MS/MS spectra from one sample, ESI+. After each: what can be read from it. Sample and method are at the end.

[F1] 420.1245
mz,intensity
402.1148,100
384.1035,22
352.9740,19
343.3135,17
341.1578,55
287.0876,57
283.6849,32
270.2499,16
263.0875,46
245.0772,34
Neutral losses: 2 H2O to 384.1035. Observed at 81 s.

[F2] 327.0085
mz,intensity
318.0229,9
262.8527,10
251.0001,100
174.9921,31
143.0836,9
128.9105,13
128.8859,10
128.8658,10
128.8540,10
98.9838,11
Best ion formula, uncertain: C9H19Cl3O4P+. Observed at 325 s.

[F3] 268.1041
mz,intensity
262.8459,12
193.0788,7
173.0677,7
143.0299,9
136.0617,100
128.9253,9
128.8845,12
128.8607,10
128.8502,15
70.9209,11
Neutral losses: C5H8O4 to 136.0617. C10H14N5O4+; most likely C10H13N5O4 as [M+H]+. No structure assigned. A better scan would help confirm this. (p = 0.71). Observed at 81 s.
Candidates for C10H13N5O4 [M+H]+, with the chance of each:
Adenosine, Nc1ncnc2c1ncn2C1OC(CO)C(O)C1O, p=12%
2-(hydroxymethyl)-5-(2-imino-1H-purin-9-yl)oxolane-3,4-diol, N=c1nc2c(c[nH]1)ncn2C1OC(CO)C(O)C1O, p=5%
something else, p=83%

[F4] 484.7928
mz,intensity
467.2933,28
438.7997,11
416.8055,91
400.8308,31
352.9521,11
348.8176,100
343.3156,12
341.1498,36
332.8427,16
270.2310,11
Reads as inorganic or metal-containing ion. (p = 0.65). Observed at 55 s.

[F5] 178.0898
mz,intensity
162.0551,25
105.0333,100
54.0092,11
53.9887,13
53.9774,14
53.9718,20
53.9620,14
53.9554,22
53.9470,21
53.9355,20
Best ion formula, uncertain: C7H16NO2S+. A better scan would help confirm this. Much of the strong signal is not assigned to this ion. Observed at 151 s.

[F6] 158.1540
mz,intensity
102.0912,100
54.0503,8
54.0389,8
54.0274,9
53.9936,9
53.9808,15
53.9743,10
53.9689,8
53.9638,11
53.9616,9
Neutral losses: C4H8 to 102.0912. Best ion formula, uncertain: C9H20NO+. (p = 0.81). Observed at 556 s.

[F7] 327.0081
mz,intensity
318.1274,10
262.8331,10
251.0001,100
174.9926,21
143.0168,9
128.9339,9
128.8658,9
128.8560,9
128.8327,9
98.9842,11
C9H19Cl3O4P+; most likely C9H18Cl3O4P as [M+H]+. No structure assigned. Observed at 272 s.

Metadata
Organism: Homo sapiens
Acquired on: LTQ Orbitrap
Treatment: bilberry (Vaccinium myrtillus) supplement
Method: positive ionization, DDA, LTQ Orbitrap
Time: 240 min
Material: urine
Title: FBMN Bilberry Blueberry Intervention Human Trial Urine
Tags: Metabolomics, Clinical trial, Human Urine, High Resolution LC-MS
